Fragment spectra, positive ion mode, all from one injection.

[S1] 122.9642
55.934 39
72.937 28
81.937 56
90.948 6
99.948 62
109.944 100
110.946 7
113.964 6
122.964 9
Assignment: Likely inorganic or metal-containing ion. Retention 27.5 min.

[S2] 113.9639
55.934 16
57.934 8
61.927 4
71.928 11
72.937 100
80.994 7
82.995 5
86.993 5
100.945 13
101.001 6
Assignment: Likely inorganic or metal-containing ion. Retention 27.5 min.

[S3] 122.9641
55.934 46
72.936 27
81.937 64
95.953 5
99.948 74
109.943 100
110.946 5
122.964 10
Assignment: Likely inorganic or metal-containing ion. Retention 27.5 min.

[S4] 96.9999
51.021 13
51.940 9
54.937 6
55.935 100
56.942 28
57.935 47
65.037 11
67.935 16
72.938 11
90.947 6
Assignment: Likely inorganic or metal-containing ion. Retention 27.5 min.

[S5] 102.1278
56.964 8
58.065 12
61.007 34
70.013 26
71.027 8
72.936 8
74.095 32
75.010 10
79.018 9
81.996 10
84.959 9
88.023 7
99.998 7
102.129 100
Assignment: The ion is C6H16N+. This scan alone may not settle the call. Retention 27.5 min.

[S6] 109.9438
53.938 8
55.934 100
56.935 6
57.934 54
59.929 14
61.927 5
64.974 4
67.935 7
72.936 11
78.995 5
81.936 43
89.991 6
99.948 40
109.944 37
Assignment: Likely inorganic or metal-containing ion. Retention 27.5 min.

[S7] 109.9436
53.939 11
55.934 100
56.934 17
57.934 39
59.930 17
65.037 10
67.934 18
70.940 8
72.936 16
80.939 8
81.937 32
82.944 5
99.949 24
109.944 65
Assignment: Likely inorganic or metal-containing ion. Retention 27.5 min.

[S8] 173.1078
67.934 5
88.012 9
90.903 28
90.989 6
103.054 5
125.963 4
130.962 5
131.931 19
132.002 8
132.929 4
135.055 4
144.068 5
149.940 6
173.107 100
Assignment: Best ion formula, uncertain: C11H13N2+. This scan alone may not settle the call. Retention 27.5 min.

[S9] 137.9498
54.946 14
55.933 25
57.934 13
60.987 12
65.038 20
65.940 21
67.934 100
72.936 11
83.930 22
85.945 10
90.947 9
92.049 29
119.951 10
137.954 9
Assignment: Likely inorganic or metal-containing ion. Retention 27.5 min.

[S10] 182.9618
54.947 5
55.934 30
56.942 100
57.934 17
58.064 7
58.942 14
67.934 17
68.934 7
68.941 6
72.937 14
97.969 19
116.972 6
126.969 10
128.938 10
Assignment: Likely inorganic or metal-containing ion. Retention 27.5 min.

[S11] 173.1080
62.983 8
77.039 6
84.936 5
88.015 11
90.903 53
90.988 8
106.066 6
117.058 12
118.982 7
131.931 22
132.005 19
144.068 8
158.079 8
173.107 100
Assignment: Best ion formula, uncertain: C11H13N2+. This scan alone may not settle the call. Retention 27.5 min.

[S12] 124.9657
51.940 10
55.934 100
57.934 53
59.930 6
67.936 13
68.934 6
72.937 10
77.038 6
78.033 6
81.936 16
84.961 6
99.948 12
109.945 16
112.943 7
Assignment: Likely inorganic or metal-containing ion. Retention 27.5 min.

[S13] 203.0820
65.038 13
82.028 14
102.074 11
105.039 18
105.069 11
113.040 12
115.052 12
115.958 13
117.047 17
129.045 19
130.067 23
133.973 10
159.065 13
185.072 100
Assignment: [M+H]+ of C11H10N2O2; a weak lead is Vasicinone, O=c1c2ccccc2nc2n1CCC2O or something close to it. Retention 27.5 min.
Peaks:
- 185.072 C11H9N2O+ (H2O lost)
- 129.045 C8H5N2+ (C3H6O2 lost)
- 105.069 C8H9+ (C3H2N2O2 lost)
- 65.038 C5H5+ (C6H6N2O2 lost)
Possible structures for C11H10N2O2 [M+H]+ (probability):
- Vasicinone, O=c1c2ccccc2nc2n1CCC2O: 47%
- something else: 53%

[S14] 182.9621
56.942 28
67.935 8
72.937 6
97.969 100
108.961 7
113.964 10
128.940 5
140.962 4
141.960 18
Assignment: Likely inorganic or metal-containing ion. Retention 27.5 min.

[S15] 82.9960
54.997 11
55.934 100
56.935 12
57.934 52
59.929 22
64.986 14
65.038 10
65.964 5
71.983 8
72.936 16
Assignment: Likely inorganic or metal-containing ion. Retention 27.5 min.

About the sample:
Organism or sample type: Pseudomonas aeruginosa
Mass spectrometer: timsTOF Pro
Sample metadata: medium: LB medium; method: reversed-phase C18 LC-MS, ESI positive, timsTOF Pro; strain: isolate ESP083; extract: methanol; time: grown to OD600 about 2; material: bacterial cell pellet
Study: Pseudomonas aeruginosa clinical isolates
Tags: Pseudomonas aeruginosa
